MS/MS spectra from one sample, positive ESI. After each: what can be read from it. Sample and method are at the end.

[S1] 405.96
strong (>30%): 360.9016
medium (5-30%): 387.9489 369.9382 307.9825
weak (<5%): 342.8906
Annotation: Reads as inorganic or metal-containing ion. Estimated probability 0.80. Retention 5.8 min.

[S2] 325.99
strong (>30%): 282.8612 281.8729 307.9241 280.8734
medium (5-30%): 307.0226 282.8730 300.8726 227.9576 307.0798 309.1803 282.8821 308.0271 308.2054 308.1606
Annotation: Reads as inorganic or metal-containing ion. Estimated probability 0.80. Retention 6.0 min.

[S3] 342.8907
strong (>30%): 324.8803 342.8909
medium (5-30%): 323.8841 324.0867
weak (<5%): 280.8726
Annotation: Reads as inorganic or metal-containing ion. Estimated probability 0.80. Retention 6.1 min.

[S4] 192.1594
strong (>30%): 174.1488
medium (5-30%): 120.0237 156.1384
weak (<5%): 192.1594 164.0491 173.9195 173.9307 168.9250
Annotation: Formula: undetermined. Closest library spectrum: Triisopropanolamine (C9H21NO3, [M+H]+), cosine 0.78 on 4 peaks; too weak to name it. Retention 6.2 min.

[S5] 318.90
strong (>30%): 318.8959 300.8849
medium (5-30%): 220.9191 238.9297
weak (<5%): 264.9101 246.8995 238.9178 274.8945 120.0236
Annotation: Reads as inorganic or metal-containing ion. Estimated probability 0.80. Retention 6.4 min.

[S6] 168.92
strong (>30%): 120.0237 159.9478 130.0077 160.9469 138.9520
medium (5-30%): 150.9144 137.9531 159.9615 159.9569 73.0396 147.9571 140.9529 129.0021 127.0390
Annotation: Formula: undetermined. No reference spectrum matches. Retention 7.3 min.

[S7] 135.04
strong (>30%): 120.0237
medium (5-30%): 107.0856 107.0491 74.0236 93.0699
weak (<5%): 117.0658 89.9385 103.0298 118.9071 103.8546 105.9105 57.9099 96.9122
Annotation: Formula: undetermined. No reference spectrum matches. Retention 7.6 min.

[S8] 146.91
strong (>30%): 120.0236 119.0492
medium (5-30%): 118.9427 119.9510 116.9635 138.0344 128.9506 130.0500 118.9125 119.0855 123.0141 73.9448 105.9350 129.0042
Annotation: Formula: undetermined. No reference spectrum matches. Retention 7.7 min.

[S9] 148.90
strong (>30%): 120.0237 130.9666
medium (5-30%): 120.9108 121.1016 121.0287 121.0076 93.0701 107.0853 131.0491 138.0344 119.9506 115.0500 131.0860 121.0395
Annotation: Formula: undetermined. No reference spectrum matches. Retention 7.7 min.

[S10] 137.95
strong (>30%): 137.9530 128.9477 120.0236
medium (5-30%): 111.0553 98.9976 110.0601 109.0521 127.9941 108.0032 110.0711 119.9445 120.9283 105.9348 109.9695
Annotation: Formula: undetermined. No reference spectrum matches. Retention 7.9 min.

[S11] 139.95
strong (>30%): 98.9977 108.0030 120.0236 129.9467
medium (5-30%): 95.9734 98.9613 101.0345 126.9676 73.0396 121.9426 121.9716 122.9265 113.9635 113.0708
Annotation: Formula: undetermined. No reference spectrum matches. Retention 8.0 min.

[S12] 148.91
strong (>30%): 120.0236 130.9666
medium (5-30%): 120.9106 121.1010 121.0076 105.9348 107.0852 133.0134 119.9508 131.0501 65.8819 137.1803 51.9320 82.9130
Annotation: Formula: undetermined. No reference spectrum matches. Retention 8.3 min.

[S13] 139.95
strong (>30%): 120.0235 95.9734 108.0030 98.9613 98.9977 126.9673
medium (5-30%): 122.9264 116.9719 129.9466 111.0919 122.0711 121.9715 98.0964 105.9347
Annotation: Formula: undetermined. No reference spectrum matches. Retention 8.5 min.

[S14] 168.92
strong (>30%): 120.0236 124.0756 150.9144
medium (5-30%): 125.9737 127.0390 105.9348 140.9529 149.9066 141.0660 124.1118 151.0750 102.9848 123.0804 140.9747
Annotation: Formula: undetermined. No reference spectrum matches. Retention 9.0 min.

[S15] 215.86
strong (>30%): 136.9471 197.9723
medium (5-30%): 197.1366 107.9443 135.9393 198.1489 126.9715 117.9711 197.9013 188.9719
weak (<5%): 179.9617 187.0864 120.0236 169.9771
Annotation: Reads as inorganic or metal-containing ion. Estimated probability 0.80. Retention 10.5 min.

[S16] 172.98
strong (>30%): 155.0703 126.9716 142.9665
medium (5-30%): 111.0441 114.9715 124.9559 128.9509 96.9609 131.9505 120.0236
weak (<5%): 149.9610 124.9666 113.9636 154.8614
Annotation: Reads as inorganic or metal-containing ion. Estimated probability 0.80. Retention 10.8 min.

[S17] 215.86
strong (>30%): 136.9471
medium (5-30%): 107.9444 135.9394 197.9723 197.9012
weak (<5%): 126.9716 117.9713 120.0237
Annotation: Reads as inorganic or metal-containing ion. Estimated probability 0.80. Retention 11.0 min.

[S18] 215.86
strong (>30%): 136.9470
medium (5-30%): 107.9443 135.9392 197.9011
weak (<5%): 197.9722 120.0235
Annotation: Reads as inorganic or metal-containing ion. Estimated probability 0.80. Retention 11.6 min.

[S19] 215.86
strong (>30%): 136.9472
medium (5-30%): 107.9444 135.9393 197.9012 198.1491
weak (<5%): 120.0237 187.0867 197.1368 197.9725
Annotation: Reads as inorganic or metal-containing ion. Estimated probability 0.80. Retention 12.1 min.

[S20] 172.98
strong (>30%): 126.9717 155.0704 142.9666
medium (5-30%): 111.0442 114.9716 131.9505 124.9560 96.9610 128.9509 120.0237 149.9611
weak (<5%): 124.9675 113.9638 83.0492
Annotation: Reads as inorganic or metal-containing ion. Estimated probability 0.80. Retention 12.2 min.

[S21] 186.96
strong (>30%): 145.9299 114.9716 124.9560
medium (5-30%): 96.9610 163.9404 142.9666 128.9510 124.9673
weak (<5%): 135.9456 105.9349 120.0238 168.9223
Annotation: Reads as inorganic or metal-containing ion. Estimated probability 0.80. Retention 12.6 min.

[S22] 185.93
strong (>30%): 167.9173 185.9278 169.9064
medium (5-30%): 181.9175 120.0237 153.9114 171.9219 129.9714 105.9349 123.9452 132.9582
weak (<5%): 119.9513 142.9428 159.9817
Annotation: Reads as inorganic or metal-containing ion. Estimated probability 0.80. Retention 12.6 min.

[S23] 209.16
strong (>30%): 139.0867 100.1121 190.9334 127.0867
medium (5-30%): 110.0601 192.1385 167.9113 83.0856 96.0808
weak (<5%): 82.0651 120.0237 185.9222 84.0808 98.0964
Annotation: Formula: undetermined. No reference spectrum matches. Retention 12.8 min.

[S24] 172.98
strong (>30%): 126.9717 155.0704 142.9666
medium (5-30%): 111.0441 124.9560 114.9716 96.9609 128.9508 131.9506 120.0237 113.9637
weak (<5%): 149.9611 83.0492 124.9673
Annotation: Reads as inorganic or metal-containing ion. Estimated probability 0.80. Retention 13.0 min.

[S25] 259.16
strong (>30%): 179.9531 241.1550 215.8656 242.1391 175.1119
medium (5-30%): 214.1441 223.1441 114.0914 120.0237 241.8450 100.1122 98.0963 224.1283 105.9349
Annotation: Formula: undetermined. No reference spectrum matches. Retention 13.7 min.

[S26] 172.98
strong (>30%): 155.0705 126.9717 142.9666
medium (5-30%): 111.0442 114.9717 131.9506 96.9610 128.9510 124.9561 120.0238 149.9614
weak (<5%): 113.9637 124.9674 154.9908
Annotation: Reads as inorganic or metal-containing ion. Estimated probability 0.80. Retention 14.1 min.

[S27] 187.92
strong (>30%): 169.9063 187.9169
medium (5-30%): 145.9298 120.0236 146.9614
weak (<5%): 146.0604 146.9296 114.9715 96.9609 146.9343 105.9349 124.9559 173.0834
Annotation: Reads as inorganic or metal-containing ion. Estimated probability 0.80. Retention 15.2 min.

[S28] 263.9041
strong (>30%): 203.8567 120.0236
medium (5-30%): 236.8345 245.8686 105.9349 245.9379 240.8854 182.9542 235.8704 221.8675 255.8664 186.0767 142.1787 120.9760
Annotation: Reads as inorganic or metal-containing ion. Estimated probability 0.80. Retention 15.4 min.

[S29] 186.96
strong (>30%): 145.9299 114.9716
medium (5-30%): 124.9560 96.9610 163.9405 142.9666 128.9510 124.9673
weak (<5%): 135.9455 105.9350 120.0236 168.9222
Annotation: Reads as inorganic or metal-containing ion. Estimated probability 0.80. Retention 16.1 min.

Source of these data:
Source given for the study: environmental samples
MS platform: LTQ Orbitrap Velos Pro
Treatment: DBNPA biocide
Health: hydraulic fracturing unimpacted
Setting: East Elk stream
Material: stream water
Time: day 14
Microcosm type: abiotic
Project: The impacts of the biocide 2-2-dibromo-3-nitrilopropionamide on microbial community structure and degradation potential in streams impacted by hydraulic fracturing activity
Keywords: DBNPA, small molecule, bromine, stream water, fracking, metabolite
